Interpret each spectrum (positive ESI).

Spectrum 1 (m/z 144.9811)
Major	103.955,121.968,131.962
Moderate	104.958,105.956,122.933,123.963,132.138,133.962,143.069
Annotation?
Likely inorganic or metal-containing ion. Estimated probability 0.80. Observed at 486 s.

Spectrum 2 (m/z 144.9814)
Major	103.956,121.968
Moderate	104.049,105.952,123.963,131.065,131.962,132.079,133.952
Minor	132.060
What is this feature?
Likely inorganic or metal-containing ion. Estimated probability 0.80. Observed at 487 s.

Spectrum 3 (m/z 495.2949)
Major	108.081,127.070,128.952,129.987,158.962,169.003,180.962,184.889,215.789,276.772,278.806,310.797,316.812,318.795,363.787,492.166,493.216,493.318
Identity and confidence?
Tentative composition C27H43O8+. The call may need more than this one scan. Some main peaks are unassigned, so the spectrum may be mixed. Observed at 487 s.

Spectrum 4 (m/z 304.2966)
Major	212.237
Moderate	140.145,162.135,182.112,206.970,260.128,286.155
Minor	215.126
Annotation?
Tentative composition C21H38N+. This scan alone may not settle the call. Observed at 494 s.

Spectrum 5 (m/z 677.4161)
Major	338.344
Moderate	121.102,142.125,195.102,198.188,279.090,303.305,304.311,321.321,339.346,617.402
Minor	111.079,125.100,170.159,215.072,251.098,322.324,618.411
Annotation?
Precursor loses C2H4O2 to 617.402. Observed at 496 s.

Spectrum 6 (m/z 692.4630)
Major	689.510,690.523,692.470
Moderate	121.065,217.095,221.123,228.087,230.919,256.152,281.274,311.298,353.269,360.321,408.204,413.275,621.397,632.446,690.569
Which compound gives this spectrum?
Precursor loses C2H4O2 to 632.446. Observed at 496 s.

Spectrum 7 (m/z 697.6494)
Major	360.325
Moderate	311.294 [C20H39O2+],361.329
Minor	111.112,184.892,185.155 [C11H21O2+],226.947,308.371,312.296,313.914,355.068,362.331,379.150,407.446,541.369,626.348,694.920,695.377
What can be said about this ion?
Tentative composition C44H86N2NaO2+. This ion alone may not settle the call. Estimated probability 0.83. Observed at 498 s.

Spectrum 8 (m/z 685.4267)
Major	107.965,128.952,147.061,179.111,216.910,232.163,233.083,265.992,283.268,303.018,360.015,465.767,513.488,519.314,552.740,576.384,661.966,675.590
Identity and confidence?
Tentative composition C42H63NaO4P+. This ion alone may not settle the call. Observed at 501 s.

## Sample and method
MS platform: maXis
Study design: Spectral library of NIH Natural Product Library compounds, each acquired as a single pure compound at 10 µM in methanol by LC-MS/MS. There is no biological comparison; the runs serve as reference spectra.
Run details: method: Bruker maXis qTOF, positive ESI, C18 reversed phase LC-MS/MS; run type: standard; material: natural product library compound MLS000876987
Project: NIH Natural Products Library
Repository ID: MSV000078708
